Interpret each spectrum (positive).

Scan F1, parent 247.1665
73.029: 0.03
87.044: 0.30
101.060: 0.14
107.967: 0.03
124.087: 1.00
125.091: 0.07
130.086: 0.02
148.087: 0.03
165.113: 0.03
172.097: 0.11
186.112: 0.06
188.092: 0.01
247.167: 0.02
Ion formula probably C12H19N6+. Another ion of the same compound would help confirm this. tR 5.3 min.
Assigned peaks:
- 124.087 C6H10N3+ loss of C6H9N3
- 247.167 precursor

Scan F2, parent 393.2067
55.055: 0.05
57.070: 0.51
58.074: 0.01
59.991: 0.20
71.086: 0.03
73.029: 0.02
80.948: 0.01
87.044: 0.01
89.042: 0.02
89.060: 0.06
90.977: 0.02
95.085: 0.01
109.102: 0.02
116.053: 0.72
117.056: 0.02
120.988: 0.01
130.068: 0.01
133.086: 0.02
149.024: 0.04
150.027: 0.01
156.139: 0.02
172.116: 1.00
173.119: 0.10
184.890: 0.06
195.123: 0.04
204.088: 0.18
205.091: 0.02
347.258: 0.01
Ion C18H37N2OS3+, likely [M+H]+ of C18H36N2OS3; structure open. This scan alone may not settle the call. tR 5.3 min.
Chance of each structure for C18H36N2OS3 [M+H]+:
- CCCCN(CCCC)C(=O)SSC(=S)N(CCCC)CCCC (in silico) 13%
- other 87%
Assigned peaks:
- 55.055 C4H7+
- 57.070 C4H9+
- 59.991 CH2NS+
- 116.053 C5H10NS+
- 172.116 C9H18NS+
- 204.088 C9H18NS2+ loss of C9H19NOS

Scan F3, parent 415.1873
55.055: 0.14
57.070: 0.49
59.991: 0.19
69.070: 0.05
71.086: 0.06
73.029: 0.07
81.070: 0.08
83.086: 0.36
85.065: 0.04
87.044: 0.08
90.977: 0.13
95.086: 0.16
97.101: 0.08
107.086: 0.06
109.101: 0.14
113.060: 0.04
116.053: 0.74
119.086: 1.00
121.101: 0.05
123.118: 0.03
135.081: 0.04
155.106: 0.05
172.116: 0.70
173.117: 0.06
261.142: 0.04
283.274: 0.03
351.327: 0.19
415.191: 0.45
Ion C18H36N2NaOS3+, likely [M+Na]+ of C18H36N2OS3; structure open. Another ion of the same compound would help confirm this. tR 5.3 min.
Assigned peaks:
- 55.055 C4H7+
- 57.070 C4H9+
- 59.991 CH2NS+
- 69.070 C5H9+
- 71.086 C5H11+
- 81.070 C6H9+
- 83.086 C6H11+
- 95.086 C7H11+
- 97.101 C7H13+
- 107.086 C8H11+
- 109.101 C8H13+
- 116.053 C5H10NS+
- 119.086 C9H11+
- 121.101 C9H13+
- 172.116 C9H18NS+
- 415.191 precursor

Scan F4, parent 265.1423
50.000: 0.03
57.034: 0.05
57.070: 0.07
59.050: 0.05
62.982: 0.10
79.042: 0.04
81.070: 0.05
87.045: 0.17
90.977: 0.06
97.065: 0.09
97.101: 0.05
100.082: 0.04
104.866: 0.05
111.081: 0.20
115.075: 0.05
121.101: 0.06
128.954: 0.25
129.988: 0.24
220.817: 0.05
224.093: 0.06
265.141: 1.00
Low-mass fragments fit 121.101 C9H13+, 97.101 C7H13+, 87.045 C4H7O2+, 81.070 C6H9+, 59.050 C3H7O+, 57.070 C4H9+, 57.034 C3H5O+. tR 5.3 min.

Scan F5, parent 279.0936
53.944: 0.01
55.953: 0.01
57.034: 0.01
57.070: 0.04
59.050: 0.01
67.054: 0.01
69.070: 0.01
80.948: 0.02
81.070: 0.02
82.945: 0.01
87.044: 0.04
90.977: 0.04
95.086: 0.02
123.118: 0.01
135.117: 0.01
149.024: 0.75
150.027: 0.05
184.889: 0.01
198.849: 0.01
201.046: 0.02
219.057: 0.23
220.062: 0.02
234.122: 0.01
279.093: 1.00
Ion formula probably C18H16OP+. tR 5.3 min.

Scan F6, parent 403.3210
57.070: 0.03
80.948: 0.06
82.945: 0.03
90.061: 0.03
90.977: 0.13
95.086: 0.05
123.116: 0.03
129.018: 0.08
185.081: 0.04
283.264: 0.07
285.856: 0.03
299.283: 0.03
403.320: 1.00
Low-mass fragments fit 123.116 C9H15+, 95.086 C7H11+, 57.070 C4H9+. tR 5.3 min.

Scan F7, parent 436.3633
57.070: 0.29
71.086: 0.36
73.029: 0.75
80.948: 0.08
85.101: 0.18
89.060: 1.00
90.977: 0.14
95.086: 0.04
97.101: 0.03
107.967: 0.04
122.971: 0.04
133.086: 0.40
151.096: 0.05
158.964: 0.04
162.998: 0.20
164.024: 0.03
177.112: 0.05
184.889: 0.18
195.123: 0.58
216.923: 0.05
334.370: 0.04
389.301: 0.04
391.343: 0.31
Ion C23H50NO6+, likely [M+NH4]+ of C23H46O6; structure open. Class: Carboxylic acids and derivatives. tR 5.3 min.
Chance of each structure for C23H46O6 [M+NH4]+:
- CCCCCCCCCCCCCCOCCOCCOCCOCCOC=O (in silico) 21%
- other 79%
Assigned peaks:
- 57.070 C4H9+
- 71.086 C5H11+
- 73.029 C3H5O2+
- 85.101 C6H13+
- 151.096 C6H15O4+
- 195.123 C8H19O5+
- 391.343 C22H47O5+ loss of CH3NO

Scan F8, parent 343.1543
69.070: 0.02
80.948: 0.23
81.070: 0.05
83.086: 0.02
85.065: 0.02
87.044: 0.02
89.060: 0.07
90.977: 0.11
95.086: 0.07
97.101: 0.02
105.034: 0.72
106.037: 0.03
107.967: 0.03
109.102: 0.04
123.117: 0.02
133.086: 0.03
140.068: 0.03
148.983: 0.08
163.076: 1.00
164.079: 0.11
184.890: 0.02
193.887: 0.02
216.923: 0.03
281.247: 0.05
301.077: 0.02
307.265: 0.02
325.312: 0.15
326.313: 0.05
[M+H]+ of C20H22O5; best candidate, uncertain: Di(propylene glycol) dibenzoate, CC(COCC(C)OC(=O)c1ccccc1)OC(=O)c1ccccc1. Class: Benzene and substituted derivatives. tR 5.3 min.
Chance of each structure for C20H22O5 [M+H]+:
- Di(propylene glycol) dibenzoate, CC(COCC(C)OC(=O)c1ccccc1)OC(=O)c1ccccc1 57%
- 2-(2-benzoyloxypropoxy)propyl benzoate, CC(COC(=O)c1ccccc1)OCC(C)OC(=O)c1ccccc1 11%
- 3-(3-benzoyloxypropoxy)propyl benzoate, O=C(OCCCOCCCOC(=O)c1ccccc1)c1ccccc1 10%
- 2-(1-benzoyloxypropan-2-yloxy)propyl benzoate, CC(COC(=O)c1ccccc1)OC(C)COC(=O)c1ccccc1 9%
- other 13%
Assigned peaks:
- 81.070 C6H9+
- 95.086 C7H11+
- 105.034 C7H5O+
- 109.102 C8H13+
- 163.076 C10H11O2+ loss of C10H12O3

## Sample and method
Source: Homo sapiens
Instrument: Q Exactive
Time: day 7
Material: oral cavity swab
Extract: ethanol-water (9:1)
Method: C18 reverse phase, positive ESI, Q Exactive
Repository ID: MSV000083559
